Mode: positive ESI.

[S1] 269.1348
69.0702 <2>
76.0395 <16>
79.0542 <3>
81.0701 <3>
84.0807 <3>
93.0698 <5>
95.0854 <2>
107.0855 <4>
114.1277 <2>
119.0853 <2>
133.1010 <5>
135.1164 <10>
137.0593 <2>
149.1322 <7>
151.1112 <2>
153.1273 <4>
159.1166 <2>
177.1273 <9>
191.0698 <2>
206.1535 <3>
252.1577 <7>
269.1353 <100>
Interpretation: Small ions: 159.1166 C12H15+, 133.1010 C10H13+, 119.0853 C9H11+, 107.0855 C8H11+, 95.0854 C7H11+, 93.0698 C7H9+, 81.0701 C6H9+, 79.0542 C6H7+, 76.0395 C2H6NO2+, 69.0702 C5H9+. Eluted at 169 s.

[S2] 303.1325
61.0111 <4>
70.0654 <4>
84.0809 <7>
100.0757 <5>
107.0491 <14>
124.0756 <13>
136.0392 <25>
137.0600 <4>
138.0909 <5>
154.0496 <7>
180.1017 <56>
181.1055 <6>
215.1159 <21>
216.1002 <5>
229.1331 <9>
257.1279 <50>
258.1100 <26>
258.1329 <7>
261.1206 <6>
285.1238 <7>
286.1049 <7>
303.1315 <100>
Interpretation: Tentative composition C16H19N2O4+. A better scan would help confirm this. Estimated probability 0.89. Eluted at 169 s.
Peak formulas, by exact mass: 70.0654 = C4H8N+; 84.0809 = C5H10N+; 100.0757 = C5H10NO+; 107.0491 = C7H7O+ (loss of C9H12N2O3); 124.0756 = C7H10NO+ (loss of C9H9NO3); 136.0392 = C7H6NO2+ (loss of C9H13NO2); 137.0600 = C8H9O2+ (loss of C8H10N2O2); 138.0909 = C8H12NO+ (loss of C8H7NO3); 154.0496 = C7H8NO3+ (loss of C9H11NO); 180.1017 = C10H14NO2+ (loss of C6H5NO2); 229.1331 = C14H17N2O+ (loss of C2H2O3); 257.1279 = C15H17N2O2+ (loss of CH2O2); 285.1238 = C16H17N2O3+ (loss of H2O); 303.1315 = C16H19N2O4+ precursor

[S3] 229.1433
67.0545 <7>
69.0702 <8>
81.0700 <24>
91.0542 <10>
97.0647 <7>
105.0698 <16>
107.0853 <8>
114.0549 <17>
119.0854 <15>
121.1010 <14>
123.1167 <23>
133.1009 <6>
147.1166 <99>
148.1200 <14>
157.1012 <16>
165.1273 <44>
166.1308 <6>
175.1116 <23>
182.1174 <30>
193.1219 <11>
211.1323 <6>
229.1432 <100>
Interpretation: Probably FA 12:2;O2, C12H20O4, as [M+H]+. Estimated probability 0.77. Eluted at 169 s.
Peak formulas, by exact mass: 67.0545 = C5H7+ (loss of C7H14O4); 69.0702 = C5H9+ (loss of C7H12O4); 81.0700 = C6H9+ (loss of C6H12O4); 91.0542 = C7H7+ (loss of C5H14O4); 97.0647 = C6H9O+ (loss of C6H12O3); 105.0698 = C8H9+ (loss of C4H12O4); 107.0853 = C8H11+ (loss of C4H10O4); 119.0854 = C9H11+ (loss of C3H10O4); 121.1010 = C9H13+ (loss of C3H8O4); 123.1167 = C9H15+ (loss of C3H6O4); 133.1009 = C10H13+ (loss of C2H8O4); 147.1166 = C11H15+ (loss of CH6O4); 157.1012 = C12H13+ (loss of H8O4); 165.1273 = C11H17O+ (loss of CH2O2 + H2O); 175.1116 = C12H15O+ (loss of 3 H2O); 193.1219 = C12H17O2+ (loss of 2 H2O); 211.1323 = C12H19O3+ (loss of H2O); 229.1432 = C12H21O4+ precursor

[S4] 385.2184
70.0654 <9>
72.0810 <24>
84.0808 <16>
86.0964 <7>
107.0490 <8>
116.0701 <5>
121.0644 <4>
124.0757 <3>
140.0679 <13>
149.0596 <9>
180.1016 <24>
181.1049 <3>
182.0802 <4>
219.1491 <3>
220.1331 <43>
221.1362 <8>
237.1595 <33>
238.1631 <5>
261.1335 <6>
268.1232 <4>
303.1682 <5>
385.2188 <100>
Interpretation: Small ions: 116.0701 C5H10NO2+, 86.0964 C5H12N+, 84.0808 C5H10N+, 72.0810 C4H10N+, 70.0654 C4H8N+. Commonly read as 86.0964 (leucine or isoleucine immonium), 84.0808 (lysine or pipecolate immonium), 70.0654 (proline immonium), though other structures fit. Eluted at 169 s.

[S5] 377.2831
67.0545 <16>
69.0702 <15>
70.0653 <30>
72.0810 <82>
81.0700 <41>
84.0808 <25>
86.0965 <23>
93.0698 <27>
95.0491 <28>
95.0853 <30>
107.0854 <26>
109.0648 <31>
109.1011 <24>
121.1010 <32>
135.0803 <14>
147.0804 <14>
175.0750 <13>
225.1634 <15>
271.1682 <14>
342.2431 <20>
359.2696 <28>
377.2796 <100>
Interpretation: Tentative formulas, best first: C19H41N2O3S+ (score 0.18, explains 83%). Small ions: 121.1010 C9H13+, 109.1011 C8H13+, 107.0854 C8H11+, 95.0853 C7H11+, 93.0698 C7H9+, 86.0965 C5H12N+, 84.0808 C5H10N+, 81.0700 C6H9+, 72.0810 C4H10N+, 70.0653 C4H8N+, 69.0702 C5H9+, 67.0545 C5H7+. Commonly read as 86.0965 (leucine or isoleucine immonium), 84.0808 (lysine or pipecolate immonium), 70.0653 (proline immonium), though other structures fit. Eluted at 169 s.

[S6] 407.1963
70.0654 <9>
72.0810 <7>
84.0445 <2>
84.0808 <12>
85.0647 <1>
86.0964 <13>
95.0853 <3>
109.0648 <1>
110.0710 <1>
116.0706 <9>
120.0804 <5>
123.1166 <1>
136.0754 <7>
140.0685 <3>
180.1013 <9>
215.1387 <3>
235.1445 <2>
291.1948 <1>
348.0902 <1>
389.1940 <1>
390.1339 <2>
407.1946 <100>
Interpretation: Tentative formulas, best first: C24H27N2O4+ (score 0.42, explains 87%). Small ions: 123.1166 C9H15+, 120.0804 C8H10N+, 116.0706 C5H10NO2+, 95.0853 C7H11+, 86.0964 C5H12N+, 84.0808 C5H10N+, 84.0445 C4H6NO+, 72.0810 C4H10N+, 70.0654 C4H8N+. Commonly read as 120.0804 (phenylalanine immonium), 86.0964 (leucine or isoleucine immonium), 84.0808 (lysine or pipecolate immonium), though other structures fit. Eluted at 170 s.

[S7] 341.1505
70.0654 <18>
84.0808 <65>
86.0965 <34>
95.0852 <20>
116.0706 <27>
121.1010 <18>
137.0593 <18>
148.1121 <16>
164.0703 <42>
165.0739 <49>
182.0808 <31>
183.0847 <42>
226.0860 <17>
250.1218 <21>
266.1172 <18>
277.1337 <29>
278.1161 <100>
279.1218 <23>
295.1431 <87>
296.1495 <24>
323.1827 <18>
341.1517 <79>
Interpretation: Neutral losses: CH2O2 + H2O to 277.1337, C2H5NO2 to 266.1172. Small ions: 148.1121 C10H14N+, 121.1010 C9H13+, 116.0706 C5H10NO2+, 95.0852 C7H11+, 86.0965 C5H12N+, 84.0808 C5H10N+, 70.0654 C4H8N+. Commonly read as 86.0965 (leucine or isoleucine immonium), 84.0808 (lysine or pipecolate immonium), 70.0654 (proline immonium), though other structures fit. Eluted at 170 s.

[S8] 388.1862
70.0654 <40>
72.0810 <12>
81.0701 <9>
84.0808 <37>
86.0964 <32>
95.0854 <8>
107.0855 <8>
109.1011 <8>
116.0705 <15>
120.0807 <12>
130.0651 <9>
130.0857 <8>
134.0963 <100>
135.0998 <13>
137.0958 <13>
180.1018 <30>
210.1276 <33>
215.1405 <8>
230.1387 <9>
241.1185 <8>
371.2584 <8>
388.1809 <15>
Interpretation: Tentative composition C20H26N3O5+. Another ion of the same compound would help confirm this. Estimated probability 0.56. Eluted at 170 s.
Peak formulas, by exact mass: 70.0654 = C4H8N+; 72.0810 = C4H10N+; 81.0701 = C6H9+; 84.0808 = C5H10N+; 86.0964 = C5H12N+; 95.0854 = C7H11+; 107.0855 = C8H11+; 109.1011 = C8H13+; 116.0705 = C5H10NO2+; 120.0807 = C8H10N+; 130.0651 = C9H8N+; 134.0963 = C9H12N+; 137.0958 = C9H13O+; 180.1018 = C10H14NO2+; 210.1276 = C15H16N+ (loss of C5H10N2O5); 230.1387 = C11H20NO4+ (loss of C9H6N2O); 241.1185 = C11H17N2O4+ (loss of C9H9NO)

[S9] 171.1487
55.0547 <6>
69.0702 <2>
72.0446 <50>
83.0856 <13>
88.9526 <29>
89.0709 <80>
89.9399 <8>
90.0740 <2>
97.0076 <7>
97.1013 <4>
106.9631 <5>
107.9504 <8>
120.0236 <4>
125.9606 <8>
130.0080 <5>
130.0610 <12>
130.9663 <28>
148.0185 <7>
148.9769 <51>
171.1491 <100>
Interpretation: [M+H]+ of C9H18N2O, probably 3-Cyclohexyl-1,1-dimethylurea, CN(C)C(=O)NC1CCCCC1. Eluted at 171 s.

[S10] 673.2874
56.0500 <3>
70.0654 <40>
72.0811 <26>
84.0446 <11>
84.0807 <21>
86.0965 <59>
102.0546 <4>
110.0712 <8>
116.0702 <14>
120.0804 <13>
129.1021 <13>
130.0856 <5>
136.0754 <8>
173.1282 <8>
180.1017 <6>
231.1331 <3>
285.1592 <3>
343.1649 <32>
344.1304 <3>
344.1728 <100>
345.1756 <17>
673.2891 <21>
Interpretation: Tentative composition C34H42N4NaO9+. A better scan would help confirm this. Estimated probability 0.64. Eluted at 171 s.
Peak formulas, by exact mass: 70.0654 = C4H8N+; 72.0811 = C4H10N+; 84.0446 = C4H6NO+; 84.0807 = C5H10N+; 86.0965 = C5H12N+; 110.0712 = C5H8N3+; 116.0702 = C5H10NO2+; 120.0804 = C8H10N+; 129.1021 = C6H13N2O+; 136.0754 = C8H10NO+; 173.1282 = C8H17N2O2+; 180.1017 = C10H14NO2+; 344.1728 = C20H23N3NaO+; 673.2891 = C34H42N4NaO9+ precursor

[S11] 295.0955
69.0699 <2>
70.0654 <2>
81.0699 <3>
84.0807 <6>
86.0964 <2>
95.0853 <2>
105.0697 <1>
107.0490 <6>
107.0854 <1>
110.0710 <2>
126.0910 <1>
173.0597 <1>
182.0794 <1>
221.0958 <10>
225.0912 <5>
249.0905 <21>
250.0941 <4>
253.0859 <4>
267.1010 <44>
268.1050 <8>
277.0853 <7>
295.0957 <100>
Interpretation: Tentative formulas, best first: C10H19N2O6S+ (score 0.28, explains 83%); C13H16ClN4O2+ (score 0.25, explains 89%). Neutral losses: H2O to 277.0853, CO to 267.1010, CH2O2 to 249.0905, C2H2O3 to 221.0958. Small ions: 95.0853 C7H11+, 86.0964 C5H12N+, 84.0807 C5H10N+, 81.0699 C6H9+, 70.0654 C4H8N+, 69.0699 C5H9+. Eluted at 172 s.

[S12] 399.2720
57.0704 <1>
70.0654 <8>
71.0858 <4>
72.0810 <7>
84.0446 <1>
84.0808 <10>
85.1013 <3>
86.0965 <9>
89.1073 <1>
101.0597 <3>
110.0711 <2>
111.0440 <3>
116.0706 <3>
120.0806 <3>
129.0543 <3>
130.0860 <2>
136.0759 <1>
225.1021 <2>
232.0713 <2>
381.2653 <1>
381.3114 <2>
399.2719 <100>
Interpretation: Tentative formulas, best first: C18H35N6O4+ (score 0.39, explains 88%). Small ions: 136.0759 C8H10NO+, 120.0806 C8H10N+, 116.0706 C5H10NO2+, 89.1073 C4H13N2+, 86.0965 C5H12N+, 85.1013 C6H13+, 84.0808 C5H10N+, 84.0446 C4H6NO+, 72.0810 C4H10N+, 71.0858 C5H11+, 70.0654 C4H8N+, 57.0704 C4H9+. Commonly read as 120.0806 (phenylalanine immonium), 86.0965 (leucine or isoleucine immonium), 84.0808 (lysine or pipecolate immonium), though other structures fit. Eluted at 172 s.

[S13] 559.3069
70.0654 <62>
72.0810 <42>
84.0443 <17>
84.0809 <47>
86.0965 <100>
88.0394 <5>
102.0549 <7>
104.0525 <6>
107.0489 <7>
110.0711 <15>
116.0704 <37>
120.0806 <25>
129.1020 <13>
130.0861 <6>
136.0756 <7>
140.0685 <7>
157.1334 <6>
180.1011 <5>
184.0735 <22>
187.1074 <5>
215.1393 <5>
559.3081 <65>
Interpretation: Small ions: 120.0806 C8H10N+, 116.0704 C5H10NO2+, 102.0549 C4H8NO2+, 88.0394 C3H6NO2+, 86.0965 C5H12N+, 84.0809 C5H10N+, 84.0443 C4H6NO+, 72.0810 C4H10N+, 70.0654 C4H8N+. Commonly read as 120.0806 (phenylalanine immonium), 84.0809 (lysine or pipecolate immonium), 84.0443 (glutamate or glutamine fragment), though other structures fit. Eluted at 172 s.

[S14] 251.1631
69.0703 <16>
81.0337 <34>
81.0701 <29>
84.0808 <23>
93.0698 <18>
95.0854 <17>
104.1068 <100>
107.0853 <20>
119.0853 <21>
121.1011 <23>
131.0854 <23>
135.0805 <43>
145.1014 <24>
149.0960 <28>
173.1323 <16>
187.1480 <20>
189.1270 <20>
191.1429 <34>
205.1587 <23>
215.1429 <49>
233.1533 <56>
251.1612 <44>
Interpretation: Neutral losses: H2O to 233.1533, 2 H2O to 215.1429, CH2O2 to 205.1587, C2H4O2 to 191.1429. Small ions: 173.1323 C13H17+, 145.1014 C11H13+, 131.0854 C10H11+, 121.1011 C9H13+, 119.0853 C9H11+, 107.0853 C8H11+, 104.1068 C5H14NO+, 95.0854 C7H11+, 93.0698 C7H9+, 84.0808 C5H10N+, 81.0701 C6H9+, 69.0703 C5H9+. Commonly read as 104.1068 (choline), 84.0808 (lysine or pipecolate immonium), though other structures fit. Eluted at 173 s.

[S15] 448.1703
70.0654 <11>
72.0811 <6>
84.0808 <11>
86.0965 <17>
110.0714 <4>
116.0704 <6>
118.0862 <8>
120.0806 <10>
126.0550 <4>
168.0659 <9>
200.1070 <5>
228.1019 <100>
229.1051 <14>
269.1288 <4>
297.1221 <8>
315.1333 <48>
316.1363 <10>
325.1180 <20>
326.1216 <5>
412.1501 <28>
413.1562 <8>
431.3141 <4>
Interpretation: Tentative formulas, best first: C21H26N3O8+ (score 0.60, explains 93%). Top candidate: [M+H]+ of C21H25N3O8. Assuming C21H26N3O8+: fragments: 412.1501 C21H22N3O6+, 325.1180 C18H17N2O4+, 315.1333 C17H19N2O4+, 297.1221 C17H17N2O3+, 228.1019 C14H14NO2+, 200.1070 C13H14NO+, 168.0659 C8H10NO3+, 120.0806 C8H10N+, 118.0862 C5H12NO2+, 116.0704 C5H10NO2+, 86.0965 C5H12N+, 84.0808 C5H10N+, 72.0811 C4H10N+, 70.0654 C4H8N+. Neutral losses: 2 H2O to 412.1501. Eluted at 173 s.

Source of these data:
Source: Mus musculus
Instrument: Q Exactive
Study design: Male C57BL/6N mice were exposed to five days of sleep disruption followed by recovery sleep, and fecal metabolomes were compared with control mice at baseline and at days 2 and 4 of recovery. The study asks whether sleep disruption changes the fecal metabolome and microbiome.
Sample metadata: material: feces; strain: C57BL/6N; method: C18 UHPLC, Q Exactive, positive mode
Study: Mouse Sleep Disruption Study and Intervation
Keywords: Sleep Disruption
